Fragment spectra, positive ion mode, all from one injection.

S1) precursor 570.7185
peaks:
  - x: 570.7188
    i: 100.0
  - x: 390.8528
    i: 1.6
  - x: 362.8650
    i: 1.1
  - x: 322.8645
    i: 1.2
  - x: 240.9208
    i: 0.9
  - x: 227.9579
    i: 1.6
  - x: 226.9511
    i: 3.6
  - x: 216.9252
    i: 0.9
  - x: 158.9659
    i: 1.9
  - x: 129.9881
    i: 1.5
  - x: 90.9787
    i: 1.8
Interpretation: Likely inorganic or metal-containing ion. (p = 0.80). Retention 10.1 min.

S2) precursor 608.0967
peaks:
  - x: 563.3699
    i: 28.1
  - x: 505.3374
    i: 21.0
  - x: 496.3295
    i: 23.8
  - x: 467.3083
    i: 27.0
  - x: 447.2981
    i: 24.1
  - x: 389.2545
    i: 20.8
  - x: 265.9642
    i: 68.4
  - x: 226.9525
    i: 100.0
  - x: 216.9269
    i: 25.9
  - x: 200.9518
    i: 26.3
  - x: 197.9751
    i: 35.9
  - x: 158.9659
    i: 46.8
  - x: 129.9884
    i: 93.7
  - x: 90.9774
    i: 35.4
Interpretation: Likely inorganic or metal-containing ion. (p = 0.80). Retention 10.5 min.

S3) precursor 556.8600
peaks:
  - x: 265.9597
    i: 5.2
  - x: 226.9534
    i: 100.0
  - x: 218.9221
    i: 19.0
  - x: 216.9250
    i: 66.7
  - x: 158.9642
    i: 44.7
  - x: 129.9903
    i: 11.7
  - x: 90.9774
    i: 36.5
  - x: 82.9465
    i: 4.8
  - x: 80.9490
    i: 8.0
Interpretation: Likely inorganic or metal-containing ion. (p = 0.80). Retention 10.9 min.

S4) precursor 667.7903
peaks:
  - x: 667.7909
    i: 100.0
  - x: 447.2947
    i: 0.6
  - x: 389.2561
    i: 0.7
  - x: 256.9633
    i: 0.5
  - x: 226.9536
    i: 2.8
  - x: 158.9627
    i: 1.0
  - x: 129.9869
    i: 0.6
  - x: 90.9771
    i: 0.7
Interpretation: Likely inorganic or metal-containing ion. (p = 0.80). Retention 11.3 min.

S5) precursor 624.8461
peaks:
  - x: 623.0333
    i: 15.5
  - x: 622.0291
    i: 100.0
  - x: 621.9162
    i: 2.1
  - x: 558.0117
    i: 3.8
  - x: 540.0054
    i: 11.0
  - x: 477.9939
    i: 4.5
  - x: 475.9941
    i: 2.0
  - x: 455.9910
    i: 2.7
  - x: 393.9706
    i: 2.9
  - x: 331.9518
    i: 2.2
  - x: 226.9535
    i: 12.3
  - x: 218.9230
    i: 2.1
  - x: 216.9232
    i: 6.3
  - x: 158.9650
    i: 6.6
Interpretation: Likely inorganic or metal-containing ion. This scan alone may not settle the call. (p = 0.75). Retention 12.1 min.

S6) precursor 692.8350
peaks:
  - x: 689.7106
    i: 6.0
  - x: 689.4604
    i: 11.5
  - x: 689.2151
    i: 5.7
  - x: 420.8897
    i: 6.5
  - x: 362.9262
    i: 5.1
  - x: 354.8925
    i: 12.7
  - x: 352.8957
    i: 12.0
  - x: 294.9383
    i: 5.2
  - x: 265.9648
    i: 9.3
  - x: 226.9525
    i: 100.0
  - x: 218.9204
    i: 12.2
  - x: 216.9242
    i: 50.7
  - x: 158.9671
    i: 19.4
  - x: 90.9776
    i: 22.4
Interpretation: Likely inorganic or metal-containing ion. (p = 0.80). Retention 12.1 min.

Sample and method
Sample origin: Homo sapiens
MS platform: impact
Preparation in this study: C18 reversed-phase UHPLC on a Bruker Maxis Impact, positive polarity LC-MS/MS. Solvent blanks, standard mixes and swab blanks run alongside samples.
Material: Stool
Method: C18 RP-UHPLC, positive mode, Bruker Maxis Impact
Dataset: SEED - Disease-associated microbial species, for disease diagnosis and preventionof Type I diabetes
